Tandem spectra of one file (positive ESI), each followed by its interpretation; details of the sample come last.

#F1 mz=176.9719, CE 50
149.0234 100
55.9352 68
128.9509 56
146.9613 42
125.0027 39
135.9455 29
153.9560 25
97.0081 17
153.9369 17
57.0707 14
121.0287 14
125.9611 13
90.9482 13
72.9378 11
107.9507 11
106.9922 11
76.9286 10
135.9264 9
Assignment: Likely inorganic or metal-containing ion. Estimated probability 0.80. Retention time: 102 s.

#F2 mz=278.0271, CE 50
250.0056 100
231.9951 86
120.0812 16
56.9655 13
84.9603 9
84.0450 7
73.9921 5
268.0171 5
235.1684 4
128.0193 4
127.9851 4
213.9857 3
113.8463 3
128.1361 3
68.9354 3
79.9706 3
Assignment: Formula: undetermined. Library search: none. Retention time: 101 s.

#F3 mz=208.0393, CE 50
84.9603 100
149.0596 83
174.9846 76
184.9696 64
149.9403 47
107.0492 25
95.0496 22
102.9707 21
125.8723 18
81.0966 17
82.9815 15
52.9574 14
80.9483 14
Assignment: Likely inorganic or metal-containing ion. Estimated probability 0.80. Retention time: 102 s.

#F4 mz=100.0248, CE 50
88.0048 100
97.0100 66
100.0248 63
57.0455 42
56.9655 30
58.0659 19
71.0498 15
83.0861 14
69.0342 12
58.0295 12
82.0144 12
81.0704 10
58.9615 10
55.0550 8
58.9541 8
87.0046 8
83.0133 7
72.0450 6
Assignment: Formula: undetermined. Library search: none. The spectrum may be mixed. Retention time: 101 s.

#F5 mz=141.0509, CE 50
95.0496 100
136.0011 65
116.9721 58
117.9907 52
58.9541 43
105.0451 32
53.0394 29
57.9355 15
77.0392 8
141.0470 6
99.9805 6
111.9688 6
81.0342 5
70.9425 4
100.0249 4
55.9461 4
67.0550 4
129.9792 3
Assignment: Formula: undetermined. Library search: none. The spectrum may be mixed. Retention time: 103 s.

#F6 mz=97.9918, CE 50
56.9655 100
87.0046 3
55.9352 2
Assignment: Likely inorganic or metal-containing ion. This scan alone may not settle the call. Estimated probability 0.78. Retention time: 101 s.

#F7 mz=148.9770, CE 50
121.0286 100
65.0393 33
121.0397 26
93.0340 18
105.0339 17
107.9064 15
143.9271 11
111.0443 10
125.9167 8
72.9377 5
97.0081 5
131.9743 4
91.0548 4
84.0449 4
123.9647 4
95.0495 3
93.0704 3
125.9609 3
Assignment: Formula: undetermined. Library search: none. The spectrum may be mixed. Retention time: 102 s.

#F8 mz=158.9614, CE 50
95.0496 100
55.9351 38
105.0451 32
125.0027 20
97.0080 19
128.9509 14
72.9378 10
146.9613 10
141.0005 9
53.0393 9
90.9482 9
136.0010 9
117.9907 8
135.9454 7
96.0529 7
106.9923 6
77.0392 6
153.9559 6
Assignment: Neutral losses: CH2O to 128.9509. Formula: undetermined. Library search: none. Retention time: 102 s.

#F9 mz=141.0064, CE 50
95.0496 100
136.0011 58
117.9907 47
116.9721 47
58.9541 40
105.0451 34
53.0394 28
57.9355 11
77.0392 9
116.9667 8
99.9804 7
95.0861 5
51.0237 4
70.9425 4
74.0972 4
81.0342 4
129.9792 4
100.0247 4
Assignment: Formula: undetermined. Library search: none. The spectrum may be mixed. Retention time: 103 s.

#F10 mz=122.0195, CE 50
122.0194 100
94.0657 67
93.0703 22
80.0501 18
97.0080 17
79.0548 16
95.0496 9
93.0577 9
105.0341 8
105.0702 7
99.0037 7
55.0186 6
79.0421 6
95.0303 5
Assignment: Formula: undetermined. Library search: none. The spectrum may be mixed. Retention time: 101 s.

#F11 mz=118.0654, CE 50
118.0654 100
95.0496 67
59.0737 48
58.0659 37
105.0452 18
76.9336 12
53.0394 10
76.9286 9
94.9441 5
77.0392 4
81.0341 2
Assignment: Composition C8H8N+; not identified further. The spectrum may be mixed. Retention time: 101 s.

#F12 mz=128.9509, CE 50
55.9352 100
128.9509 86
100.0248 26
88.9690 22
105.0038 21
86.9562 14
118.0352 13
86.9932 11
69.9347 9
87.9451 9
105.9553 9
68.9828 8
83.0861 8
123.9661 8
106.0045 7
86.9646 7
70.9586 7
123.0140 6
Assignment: Likely inorganic or metal-containing ion. Estimated probability 0.80. Retention time: 100 s.

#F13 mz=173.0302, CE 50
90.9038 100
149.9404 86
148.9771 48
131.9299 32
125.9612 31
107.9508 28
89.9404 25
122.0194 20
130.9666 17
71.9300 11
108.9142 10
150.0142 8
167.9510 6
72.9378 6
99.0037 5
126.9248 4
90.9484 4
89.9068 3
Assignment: Likely inorganic or metal-containing ion. Estimated probability 0.80. The spectrum may be mixed. Retention time: 103 s.

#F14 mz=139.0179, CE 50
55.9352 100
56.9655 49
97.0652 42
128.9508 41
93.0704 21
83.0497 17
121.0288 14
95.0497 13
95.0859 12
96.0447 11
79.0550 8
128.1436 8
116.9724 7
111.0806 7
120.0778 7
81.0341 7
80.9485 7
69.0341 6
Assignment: Formula: undetermined. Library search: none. Retention time: 103 s.

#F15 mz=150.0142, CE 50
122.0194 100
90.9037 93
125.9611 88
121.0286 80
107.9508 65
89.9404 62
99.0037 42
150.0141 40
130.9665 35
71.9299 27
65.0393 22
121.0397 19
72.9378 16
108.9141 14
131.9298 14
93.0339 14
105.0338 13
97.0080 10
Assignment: Likely inorganic or metal-containing ion. Estimated probability 0.80. The spectrum may be mixed. Retention time: 101 s.

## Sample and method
Instrument: Thermo Q Exactive HF hybrid Orbitrap
Sample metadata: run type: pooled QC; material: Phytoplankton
Data set: Kīlauea lava fuels phytoplankton bloom in the North Pacific Ocean - study of particulate metabolites
